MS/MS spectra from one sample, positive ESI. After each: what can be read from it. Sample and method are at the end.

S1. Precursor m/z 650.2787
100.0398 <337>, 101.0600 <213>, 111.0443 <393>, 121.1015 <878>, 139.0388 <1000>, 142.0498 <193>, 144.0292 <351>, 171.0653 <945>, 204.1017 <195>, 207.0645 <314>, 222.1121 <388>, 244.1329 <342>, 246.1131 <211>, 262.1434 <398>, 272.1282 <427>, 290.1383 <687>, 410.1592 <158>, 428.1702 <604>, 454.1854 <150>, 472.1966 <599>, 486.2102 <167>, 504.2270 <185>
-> Likely formula C32H43NO13 ([M+H]+, ion C32H44NO13+). Eluted at 5.9 min.
Assigned peaks: 100.0398 C4H6NO2+ | 101.0600 C5H9O2+ | 111.0443 C6H7O2+ | 121.1015 C9H13+ | 139.0388 C7H7O3+ | 142.0498 C6H8NO3+ | 144.0292 C5H6NO4+ | 171.0653 C8H11O4+ | 204.1017 C12H14NO2+ | 207.0645 C11H11O4+ | 222.1121 C12H16NO3+ | 244.1329 C15H18NO2+ | 246.1131 C14H16NO3+ | 262.1434 C15H20NO3+ | 272.1282 C16H18NO3+ | 290.1383 C16H20NO4+ | 410.1592 C23H24NO6+ | 428.1702 C23H26NO7+ | 454.1854 C25H28NO7+ | 472.1966 C25H30NO8+

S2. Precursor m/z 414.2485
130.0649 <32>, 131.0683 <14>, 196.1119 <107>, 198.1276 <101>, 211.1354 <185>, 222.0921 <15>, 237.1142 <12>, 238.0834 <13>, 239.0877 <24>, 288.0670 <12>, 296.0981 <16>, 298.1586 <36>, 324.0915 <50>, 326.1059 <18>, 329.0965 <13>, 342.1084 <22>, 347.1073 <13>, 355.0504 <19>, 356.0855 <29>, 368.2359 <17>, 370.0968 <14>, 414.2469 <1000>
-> Fragments with one fitting formula: 130.0649 C9H8N+. Formula candidates: C21H36NO7+ (43% of fragment height). Eluted at 5.8 min.

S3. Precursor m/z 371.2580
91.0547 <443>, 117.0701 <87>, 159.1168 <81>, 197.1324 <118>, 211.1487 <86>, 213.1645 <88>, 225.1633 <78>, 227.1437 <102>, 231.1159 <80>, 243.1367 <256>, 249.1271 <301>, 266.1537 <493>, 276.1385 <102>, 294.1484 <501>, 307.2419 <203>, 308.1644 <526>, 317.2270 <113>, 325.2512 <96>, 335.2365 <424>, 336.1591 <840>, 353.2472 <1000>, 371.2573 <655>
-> Ion formula C24H35O3+; adduct and structure open. Eluted at 5.7 min.

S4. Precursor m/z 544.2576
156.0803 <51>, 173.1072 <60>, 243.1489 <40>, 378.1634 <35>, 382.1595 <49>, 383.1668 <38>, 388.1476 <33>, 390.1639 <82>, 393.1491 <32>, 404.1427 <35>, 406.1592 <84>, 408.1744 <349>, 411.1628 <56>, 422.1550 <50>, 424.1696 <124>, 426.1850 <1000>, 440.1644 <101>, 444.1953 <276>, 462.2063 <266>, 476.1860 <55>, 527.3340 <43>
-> Fragments with one fitting formula: 173.1072 C11H13N2+, 156.0803 C11H10N+. Eluted at 6.0 min.

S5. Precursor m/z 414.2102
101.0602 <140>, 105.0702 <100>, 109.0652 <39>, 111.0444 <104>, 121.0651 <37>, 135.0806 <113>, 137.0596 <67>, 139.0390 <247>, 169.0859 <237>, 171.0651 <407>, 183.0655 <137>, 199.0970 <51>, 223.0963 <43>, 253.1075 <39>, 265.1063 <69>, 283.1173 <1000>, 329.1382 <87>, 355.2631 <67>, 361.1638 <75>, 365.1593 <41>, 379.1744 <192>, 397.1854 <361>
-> Losses from the precursor: NH3 to 397.1854, H2O + NH3 to 379.1744. Fragments with one fitting formula: 111.0444 C6H7O2+, 105.0702 C8H9+, 101.0602 C5H9O2+. Formula candidates: C20H32NO8+ (97% of fragment height). Eluted at 6.0 min.

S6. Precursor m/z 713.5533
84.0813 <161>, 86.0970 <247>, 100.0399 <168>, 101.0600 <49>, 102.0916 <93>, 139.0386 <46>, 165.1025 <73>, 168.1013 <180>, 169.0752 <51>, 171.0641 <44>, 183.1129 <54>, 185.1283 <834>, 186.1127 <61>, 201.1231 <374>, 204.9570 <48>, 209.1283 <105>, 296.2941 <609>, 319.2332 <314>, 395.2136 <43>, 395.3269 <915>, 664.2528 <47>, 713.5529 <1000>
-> Fragments with one fitting formula: 102.0916 C5H12NO+, 101.0600 C5H9O2+, 100.0399 C4H6NO2+, 86.0970 C5H12N+, 84.0813 C5H10N+. Eluted at 5.9 min.

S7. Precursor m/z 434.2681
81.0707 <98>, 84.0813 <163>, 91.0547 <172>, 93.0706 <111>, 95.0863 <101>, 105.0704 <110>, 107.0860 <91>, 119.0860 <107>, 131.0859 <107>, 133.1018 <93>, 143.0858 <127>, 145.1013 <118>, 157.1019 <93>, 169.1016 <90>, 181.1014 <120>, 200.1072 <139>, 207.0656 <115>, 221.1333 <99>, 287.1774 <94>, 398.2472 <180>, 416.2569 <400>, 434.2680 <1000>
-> Tentative composition C28H36NO3+. Eluted at 5.9 min.
Structure candidates for C28H35NO3 [M+H]+, most likely first: CC1=CC2C=CCC(C)CC(C)C3OC3C(=O)C23C(=O)NC(Cc2ccccc2)C3C1C, p=0.10 | CC1=CC2C=CCC(C)CC(C)(O)C=CC(=O)C23C(=O)NC(Cc2ccccc2)C3C1C, p=0.07 | C=C1C(C)C2C(Cc3ccccc3)NC(=O)C23C(=O)C=CC(C)CC(C)CC=CC3C1O, p=0.03 | not listed, p=0.80
Assigned peaks: 81.0707 C6H9+ | 84.0813 C5H10N+ | 91.0547 C7H7+ | 93.0706 C7H9+ | 95.0863 C7H11+ | 105.0704 C8H9+ | 107.0860 C8H11+ | 119.0860 C9H11+ | 131.0859 C10H11+ | 133.1018 C10H13+ | 143.0858 C11H11+ | 145.1013 C11H13+ | 157.1019 C12H13+ | 169.1016 C13H13+ | 181.1014 C14H13+ | 200.1072 C13H14NO+ | 221.1333 C17H17+ | 398.2472 C28H32NO+ | 416.2569 C28H34NO2+ | 434.2680 precursor

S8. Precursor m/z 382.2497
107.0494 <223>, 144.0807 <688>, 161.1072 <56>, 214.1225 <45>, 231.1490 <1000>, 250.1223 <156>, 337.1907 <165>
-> Formula candidates: C23H32N3O2+ (98% of fragment height). Top candidate: [M+H]+ of C23H31N3O2. Under C23H32N3O2+: fragments: 337.1907 C21H25N2O2+, 250.1223 C17H16NO+, 231.1490 C14H19N2O+, 214.1225 C14H16NO+, 161.1072 C10H13N2+, 144.0807 C10H10N+, 107.0494 C7H7O+. Eluted at 5.8 min.

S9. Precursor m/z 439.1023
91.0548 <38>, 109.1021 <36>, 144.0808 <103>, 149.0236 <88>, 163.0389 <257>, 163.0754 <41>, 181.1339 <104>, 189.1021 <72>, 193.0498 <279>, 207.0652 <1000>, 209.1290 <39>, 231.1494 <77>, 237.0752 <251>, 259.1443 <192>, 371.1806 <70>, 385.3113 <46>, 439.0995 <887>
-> Likely formula C21H20O9 ([M+Na]+, ion C21H20NaO9+). Eluted at 5.8 min.
Structure candidates for C21H20O9 [M+Na]+, most likely first: COC(=O)c1ccc(C(=O)OCCOC(=O)c2ccc(C(=O)OCCO)cc2)cc1, p=0.51 | COC(=O)c1ccccc1C(=O)OCCOC(=O)c1ccccc1C(=O)OCCO (in silico), p=0.03 | not listed, p=0.46
Assigned peaks: 149.0236 C8H5O3+ | 163.0389 C9H7O3+ | 163.0754 C10H11O2+ | 193.0498 C10H9O4+ | 207.0652 C11H11O4+ | 237.0752 C12H13O5+ | 439.0995 precursor

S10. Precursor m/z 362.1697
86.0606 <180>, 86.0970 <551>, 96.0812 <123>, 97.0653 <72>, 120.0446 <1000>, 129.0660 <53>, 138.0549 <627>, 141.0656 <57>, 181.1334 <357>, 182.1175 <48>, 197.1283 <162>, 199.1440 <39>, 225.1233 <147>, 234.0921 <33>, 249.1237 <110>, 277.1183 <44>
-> Fragments with one fitting formula: 141.0656 C6H9N2O2+, 129.0660 C5H9N2O2+, 97.0653 C6H9O+, 96.0812 C6H10N+, 86.0970 C5H12N+, 86.0606 C4H8NO+. Formula candidates: C18H24N3O5+ (98% of fragment height). Eluted at 5.8 min.

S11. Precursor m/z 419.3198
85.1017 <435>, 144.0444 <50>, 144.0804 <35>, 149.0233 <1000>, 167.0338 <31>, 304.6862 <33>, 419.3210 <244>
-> Fragments with one fitting formula: 85.1017 C6H13+. Formula candidates: C23H47O4S+ (70% of fragment height). Eluted at 5.9 min.

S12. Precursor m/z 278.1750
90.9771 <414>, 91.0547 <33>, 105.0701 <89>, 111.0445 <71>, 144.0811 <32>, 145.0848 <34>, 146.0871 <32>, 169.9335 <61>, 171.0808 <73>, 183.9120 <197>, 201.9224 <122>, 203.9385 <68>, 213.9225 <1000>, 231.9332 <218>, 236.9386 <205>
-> Fragments with one fitting formula: 111.0445 C6H7O2+, 105.0701 C8H9+. Eluted at 5.7 min.

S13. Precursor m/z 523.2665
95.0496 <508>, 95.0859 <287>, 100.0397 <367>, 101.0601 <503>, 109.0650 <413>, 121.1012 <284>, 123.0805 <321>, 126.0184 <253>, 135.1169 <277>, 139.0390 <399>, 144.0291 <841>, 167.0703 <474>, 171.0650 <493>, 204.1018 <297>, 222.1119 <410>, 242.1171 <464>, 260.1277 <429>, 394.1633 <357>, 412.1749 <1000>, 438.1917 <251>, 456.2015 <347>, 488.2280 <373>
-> Losses from the precursor: H2O + NH3 to 488.2280. Fragments with one fitting formula: 135.1169 C10H15+, 126.0184 C5H4NO3+, 121.1012 C9H13+, 101.0601 C5H9O2+, 100.0397 C4H6NO2+, 95.0859 C7H11+, 95.0496 C6H7O+. Eluted at 6.0 min.

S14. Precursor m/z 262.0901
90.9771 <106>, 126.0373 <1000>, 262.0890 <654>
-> Formula candidates: C14H16NO2S+ (75% of fragment height). Eluted at 5.8 min.

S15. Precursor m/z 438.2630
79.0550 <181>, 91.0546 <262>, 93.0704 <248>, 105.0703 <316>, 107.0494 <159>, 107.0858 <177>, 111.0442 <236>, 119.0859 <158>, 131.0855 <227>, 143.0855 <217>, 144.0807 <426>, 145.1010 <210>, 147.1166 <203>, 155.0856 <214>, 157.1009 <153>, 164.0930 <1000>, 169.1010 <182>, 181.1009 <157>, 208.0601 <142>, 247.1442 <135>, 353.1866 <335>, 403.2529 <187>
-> Fragments with one fitting formula: 169.1010 C13H13+, 157.1009 C12H13+, 155.0856 C12H11+, 147.1166 C11H15+, 145.1010 C11H13+, 144.0807 C10H10N+, 143.0855 C11H11+, 131.0855 C10H11+, 119.0859 C9H11+, 107.0858 C8H11+, 105.0703 C8H9+, 93.0704 C7H9+, 91.0546 C7H7+, 79.0550 C6H7+. Eluted at 5.7 min.

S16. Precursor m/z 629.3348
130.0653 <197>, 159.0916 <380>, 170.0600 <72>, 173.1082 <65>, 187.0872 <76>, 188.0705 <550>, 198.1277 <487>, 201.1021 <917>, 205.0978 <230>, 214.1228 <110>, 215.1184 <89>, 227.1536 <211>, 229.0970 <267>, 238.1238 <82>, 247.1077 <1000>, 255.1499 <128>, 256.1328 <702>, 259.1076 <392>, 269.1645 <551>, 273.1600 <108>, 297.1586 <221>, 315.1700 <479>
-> Fragments with one fitting formula: 159.0916 C10H11N2+, 130.0653 C9H8N+. Eluted at 5.8 min.

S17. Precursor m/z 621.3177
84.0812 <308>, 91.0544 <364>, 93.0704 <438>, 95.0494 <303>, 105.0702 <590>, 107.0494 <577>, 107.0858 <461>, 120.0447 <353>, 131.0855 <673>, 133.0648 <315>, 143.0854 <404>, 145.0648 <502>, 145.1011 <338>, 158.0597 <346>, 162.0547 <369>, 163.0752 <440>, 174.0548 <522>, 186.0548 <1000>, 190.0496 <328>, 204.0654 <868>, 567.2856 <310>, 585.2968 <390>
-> Tentative composition C35H45N2O8+. Eluted at 5.6 min.
Assigned peaks: 84.0812 C5H10N+ | 91.0544 C7H7+ | 93.0704 C7H9+ | 95.0494 C6H7O+ | 105.0702 C8H9+ | 107.0494 C7H7O+ | 107.0858 C8H11+ | 120.0447 C7H6NO+ | 131.0855 C10H11+ | 133.0648 C9H9O+ | 143.0854 C11H11+ | 145.0648 C10H9O+ | 145.1011 C11H13+ | 158.0597 C10H8NO+ | 162.0547 C9H8NO2+ | 163.0752 C10H11O2+ | 174.0548 C10H8NO2+ | 186.0548 C11H8NO2+ | 190.0496 C10H8NO3+ | 204.0654 C11H10NO3+ | 567.2856 C35H39N2O5+ | 585.2968 C35H41N2O6+

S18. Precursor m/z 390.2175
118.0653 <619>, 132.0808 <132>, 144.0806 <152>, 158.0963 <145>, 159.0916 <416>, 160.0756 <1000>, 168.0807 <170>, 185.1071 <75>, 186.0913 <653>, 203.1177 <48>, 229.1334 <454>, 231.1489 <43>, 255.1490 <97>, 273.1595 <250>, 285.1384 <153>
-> Likely formula C24H27N3O2 ([M+H]+, ion C24H28N3O2+). Eluted at 6.0 min.
Assigned peaks: 118.0653 C8H8N+ | 132.0808 C9H10N+ | 144.0806 C10H10N+ | 158.0963 C11H12N+ | 159.0916 C10H11N2+ | 160.0756 C10H10NO+ | 168.0807 C12H10N+ | 185.1071 C12H13N2+ | 186.0913 C12H12NO+ | 203.1177 C12H15N2O+ | 229.1334 C14H17N2O+ | 231.1489 C14H19N2O+ | 255.1490 C16H19N2O+ | 273.1595 C16H21N2O2+ | 285.1384 C20H17N2+

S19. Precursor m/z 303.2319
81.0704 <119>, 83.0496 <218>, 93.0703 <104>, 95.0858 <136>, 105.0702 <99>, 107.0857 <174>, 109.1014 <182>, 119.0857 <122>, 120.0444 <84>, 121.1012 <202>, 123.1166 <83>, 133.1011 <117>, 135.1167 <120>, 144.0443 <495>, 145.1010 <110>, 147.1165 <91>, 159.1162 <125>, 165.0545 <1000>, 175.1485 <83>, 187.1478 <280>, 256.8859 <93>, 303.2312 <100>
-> Ion formula C20H31O2+; adduct and structure open. Eluted at 5.8 min.
Assigned peaks: 81.0704 C6H9+ | 83.0496 C5H7O+ | 93.0703 C7H9+ | 95.0858 C7H11+ | 105.0702 C8H9+ | 107.0857 C8H11+ | 109.1014 C8H13+ | 119.0857 C9H11+ | 121.1012 C9H13+ | 123.1166 C9H15+ | 133.1011 C10H13+ | 135.1167 C10H15+ | 145.1010 C11H13+ | 147.1165 C11H15+ | 159.1162 C12H15+ | 175.1485 C13H19+ | 187.1478 C14H19+ | 303.2312 precursor

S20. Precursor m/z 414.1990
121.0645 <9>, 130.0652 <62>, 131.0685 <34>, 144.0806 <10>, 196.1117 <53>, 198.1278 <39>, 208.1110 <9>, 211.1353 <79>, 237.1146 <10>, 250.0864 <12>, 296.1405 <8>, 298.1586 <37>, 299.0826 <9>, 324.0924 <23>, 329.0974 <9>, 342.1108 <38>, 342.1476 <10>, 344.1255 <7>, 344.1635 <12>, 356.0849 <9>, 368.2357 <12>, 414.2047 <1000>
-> Fragments with one fitting formula: 144.0806 C10H10N+, 130.0652 C9H8N+. Eluted at 5.8 min.

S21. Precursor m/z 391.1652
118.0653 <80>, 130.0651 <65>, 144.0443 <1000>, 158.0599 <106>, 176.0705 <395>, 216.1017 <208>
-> Formula candidates: C23H23N2O4+ (100% of fragment height). Top candidate: [M+H]+ of C23H22N2O4. Under C23H23N2O4+: assigned ions: 216.1017 C13H14NO2+, 176.0705 C10H10NO2+, 158.0599 C10H8NO+, 144.0443 C9H6NO+, 130.0651 C9H8N+, 118.0653 C8H8N+. Eluted at 5.9 min.

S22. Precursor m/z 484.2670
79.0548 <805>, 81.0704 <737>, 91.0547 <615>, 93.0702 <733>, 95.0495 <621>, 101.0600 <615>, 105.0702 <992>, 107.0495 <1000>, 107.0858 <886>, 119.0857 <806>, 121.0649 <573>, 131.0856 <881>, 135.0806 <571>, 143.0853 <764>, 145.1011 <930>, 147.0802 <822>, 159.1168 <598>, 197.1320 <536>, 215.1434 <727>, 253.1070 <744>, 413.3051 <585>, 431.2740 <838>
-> Fragments with one fitting formula: 159.1168 C12H15+, 145.1011 C11H13+, 143.0853 C11H11+, 131.0856 C10H11+, 119.0857 C9H11+, 107.0858 C8H11+, 107.0495 C7H7O+, 105.0702 C8H9+, 101.0600 C5H9O2+, 95.0495 C6H7O+, 93.0702 C7H9+, 91.0547 C7H7+, 81.0704 C6H9+, 79.0548 C6H7+. Formula candidates: C21H43NO9P+ (90% of fragment height); C28H38NO6+ (90% of fragment height). Eluted at 6.0 min.

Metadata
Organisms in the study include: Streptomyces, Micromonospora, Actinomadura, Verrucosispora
MS platform: Q Exactive
This injection: method: Q Exactive, C18, positive mode; time: 7 days; medium: medium A1; material: bacterial culture crude extract; extract: ethyl acetate; strain: PTE-025
Project: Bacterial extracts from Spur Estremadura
